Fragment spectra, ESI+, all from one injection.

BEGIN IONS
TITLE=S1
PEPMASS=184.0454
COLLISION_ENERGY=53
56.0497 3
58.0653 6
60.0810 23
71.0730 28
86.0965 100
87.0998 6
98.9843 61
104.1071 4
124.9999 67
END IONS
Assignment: No annotation. The spectrum may be mixed. RT = 14.7 min

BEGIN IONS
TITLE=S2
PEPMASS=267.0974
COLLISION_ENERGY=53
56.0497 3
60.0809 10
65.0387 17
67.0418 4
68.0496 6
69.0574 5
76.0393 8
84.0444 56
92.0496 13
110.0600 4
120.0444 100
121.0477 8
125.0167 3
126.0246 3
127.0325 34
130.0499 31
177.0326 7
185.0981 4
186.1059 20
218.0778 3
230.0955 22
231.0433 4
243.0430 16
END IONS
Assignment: Main product ions: 130.0499 C5H8NO3+, 120.0444 C7H6NO+, 84.0444 C4H6NO+. [M+H]+ of C12H14N2O5; best candidate, uncertain: 2-[(4-amino-4-carboxybutanoyl)amino]benzoic acid, NC(CCC(=O)Nc1ccccc1C(=O)O)C(=O)O. Likely class: Carboxylic acids and derivatives. Confidence 0.55. RT = 14.7 min.
Possible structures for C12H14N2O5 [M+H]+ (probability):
2-[(4-amino-4-carboxybutanoyl)amino]benzoic acid, NC(CCC(=O)Nc1ccccc1C(=O)O)C(=O)O: 0.55
other: 0.45

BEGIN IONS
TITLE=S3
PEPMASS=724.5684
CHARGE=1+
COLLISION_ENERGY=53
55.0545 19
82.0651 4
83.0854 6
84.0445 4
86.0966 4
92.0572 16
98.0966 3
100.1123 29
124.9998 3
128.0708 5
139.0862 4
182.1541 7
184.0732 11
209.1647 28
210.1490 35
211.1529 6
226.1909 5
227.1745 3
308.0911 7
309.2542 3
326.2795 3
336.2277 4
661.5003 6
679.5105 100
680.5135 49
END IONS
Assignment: Precursor loses C2H7N to 679.5105. Small ions: 100.1123 C6H14N+, 83.0854 C6H11+, 55.0545 C4H7+. RT = 14.7 min

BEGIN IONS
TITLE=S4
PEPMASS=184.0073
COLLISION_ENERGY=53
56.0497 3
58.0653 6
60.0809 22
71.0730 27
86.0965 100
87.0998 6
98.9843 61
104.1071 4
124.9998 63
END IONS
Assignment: Unknown. The spectrum may be mixed. RT = 14.8 min

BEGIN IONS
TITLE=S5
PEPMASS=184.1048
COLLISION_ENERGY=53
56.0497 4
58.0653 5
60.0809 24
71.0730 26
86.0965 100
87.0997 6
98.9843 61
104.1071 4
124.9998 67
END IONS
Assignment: Small ions: 86.0965 C5H12N+, 60.0809 C3H10N+, 58.0653 C3H8N+. The spectrum may be mixed. RT = 14.8 min

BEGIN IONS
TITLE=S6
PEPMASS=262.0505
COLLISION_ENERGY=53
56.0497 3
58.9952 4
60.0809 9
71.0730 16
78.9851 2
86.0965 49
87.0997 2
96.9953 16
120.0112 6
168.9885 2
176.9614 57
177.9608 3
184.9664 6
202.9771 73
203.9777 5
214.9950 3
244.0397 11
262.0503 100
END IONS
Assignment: Precursor loses H2O to 244.0397, C3H9N to 202.9771. Small ions: 60.0809 C3H10N+. Tentative formulas, best first: C6H17NO6PS+ (74% of fragment height); C11H13NNaO3S+ (84% of fragment height). RT = 14.8 min

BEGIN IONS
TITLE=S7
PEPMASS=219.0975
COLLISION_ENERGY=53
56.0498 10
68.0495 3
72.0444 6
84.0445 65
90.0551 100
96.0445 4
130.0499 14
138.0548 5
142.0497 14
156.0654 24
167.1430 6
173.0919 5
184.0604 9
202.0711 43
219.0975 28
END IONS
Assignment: Precursor loses NH3 to 202.0711, C5H7NO3 to 90.0551. Likely gamma-glutamyl-beta-alanine, NC(CCC(=O)NCCC(=O)O)C(=O)O (C8H14N2O5, [M+H]+). Likely class: Carboxylic acids and derivatives. Confidence 0.77. RT = 14.8 min.
Possible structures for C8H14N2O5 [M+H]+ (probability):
gamma-glutamyl-beta-alanine, NC(CCC(=O)NCCC(=O)O)C(=O)O: 0.77
CC(NC(=O)CCC(N)C(=O)O)C(=O)O: 0.04
other: 0.19

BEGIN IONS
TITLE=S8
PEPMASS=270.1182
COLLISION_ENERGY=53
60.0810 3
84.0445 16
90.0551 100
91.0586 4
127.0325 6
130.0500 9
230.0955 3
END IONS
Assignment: Precursor loses C6H12O6 to 90.0551. Small ions: 90.0551 C3H8NO2+. Tentative formulas, best first: C9H20NO8+ (60% of fragment height). RT = 14.8 min

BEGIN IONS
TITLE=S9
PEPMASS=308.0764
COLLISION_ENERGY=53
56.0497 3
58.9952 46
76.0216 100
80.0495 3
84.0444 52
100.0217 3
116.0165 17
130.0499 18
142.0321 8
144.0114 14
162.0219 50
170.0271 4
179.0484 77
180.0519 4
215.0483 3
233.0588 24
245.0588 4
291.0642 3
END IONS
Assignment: Small ions: 130.0499 C5H8NO3+, 84.0444 C4H6NO+. The spectrum may be mixed. RT = 14.8 min

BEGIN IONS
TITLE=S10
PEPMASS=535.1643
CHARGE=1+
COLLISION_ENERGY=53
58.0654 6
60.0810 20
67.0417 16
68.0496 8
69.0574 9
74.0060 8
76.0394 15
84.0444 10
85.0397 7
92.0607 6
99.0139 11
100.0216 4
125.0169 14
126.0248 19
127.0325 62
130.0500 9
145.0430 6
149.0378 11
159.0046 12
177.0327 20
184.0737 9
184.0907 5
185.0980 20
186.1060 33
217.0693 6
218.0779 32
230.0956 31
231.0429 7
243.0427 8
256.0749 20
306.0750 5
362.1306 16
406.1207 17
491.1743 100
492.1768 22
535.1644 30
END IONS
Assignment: Precursor loses CO2 to 491.1743. Small ions: 130.0500 C5H8NO3+, 85.0397 C3H5N2O+, 84.0444 C4H6NO+, 76.0394 C2H6NO2+, 68.0496 C4H6N+, 60.0810 C3H10N+, 58.0654 C3H8N+. Tentative formulas, best first: C27H27N4O6S+ (91% of fragment height). RT = 14.8 min

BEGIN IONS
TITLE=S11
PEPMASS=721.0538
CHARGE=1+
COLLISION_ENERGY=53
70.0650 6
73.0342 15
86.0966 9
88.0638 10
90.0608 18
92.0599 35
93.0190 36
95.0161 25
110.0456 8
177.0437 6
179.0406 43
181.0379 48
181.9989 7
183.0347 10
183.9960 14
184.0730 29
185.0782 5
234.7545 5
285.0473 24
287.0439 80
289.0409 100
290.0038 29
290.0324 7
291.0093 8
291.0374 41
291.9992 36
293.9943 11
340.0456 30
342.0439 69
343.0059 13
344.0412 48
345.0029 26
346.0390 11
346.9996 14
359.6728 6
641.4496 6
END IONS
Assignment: Small ions: 86.0966 C5H12N+, 70.0650 C4H8N+. RT = 14.8 min

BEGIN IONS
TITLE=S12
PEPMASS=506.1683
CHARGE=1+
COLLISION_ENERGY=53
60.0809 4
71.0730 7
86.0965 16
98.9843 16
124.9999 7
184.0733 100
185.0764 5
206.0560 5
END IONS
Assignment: Tentative formulas, best first: C23H29N3O8P+ (97% of fragment height). The first would be C23H28N3O8P as [M+H]+. Under C23H29N3O8P+: fragments: 184.0733 C5H15NO4P+, 98.9843 H4O4P+. RT = 14.8 min

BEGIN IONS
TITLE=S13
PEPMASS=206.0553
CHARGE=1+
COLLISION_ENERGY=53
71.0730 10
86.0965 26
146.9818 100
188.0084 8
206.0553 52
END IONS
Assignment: Precursor loses C3H9N to 146.9818. Likely Phosphocholine, C[N+](C)(C)CCOP(=O)([O-])O (C5H14NO4P, [M+Na]+). Confidence 0.87. RT = 14.8 min.
Possible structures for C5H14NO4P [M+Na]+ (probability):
Phosphocholine, C[N+](C)(C)CCOP(=O)([O-])O: 0.87
other: 0.13

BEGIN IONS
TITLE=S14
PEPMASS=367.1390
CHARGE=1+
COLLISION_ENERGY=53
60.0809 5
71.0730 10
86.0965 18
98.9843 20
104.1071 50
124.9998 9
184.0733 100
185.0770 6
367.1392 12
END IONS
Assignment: Main product ions: 184.0733 C5H15NO4P+, 104.1071 C5H14NO+, 98.9843 H4O4P+. Tentative composition C10H29N2O8P2+. Confidence 0.58. RT = 14.9 min

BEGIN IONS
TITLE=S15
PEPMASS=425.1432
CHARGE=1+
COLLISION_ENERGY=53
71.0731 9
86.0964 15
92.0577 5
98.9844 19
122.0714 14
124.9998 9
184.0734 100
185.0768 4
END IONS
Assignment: Small ions: 122.0714 C6H8N3+, 86.0964 C5H12N+. Tentative formulas, best first: C14H26N4O9P+ (96% of fragment height). The first would be C14H25N4O9P as [M+H]+. RT = 14.9 min

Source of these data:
Mass spectrometer: Thermo Q Exactive Orbitrap
Run type: pooled QC
Method: MS/MS positive mode
Sample metadata: chromatography: HILIC; SeQuant ZIC-pHILIC (150 x 4.2 mm, 5 um); material: Cultured cells
Study: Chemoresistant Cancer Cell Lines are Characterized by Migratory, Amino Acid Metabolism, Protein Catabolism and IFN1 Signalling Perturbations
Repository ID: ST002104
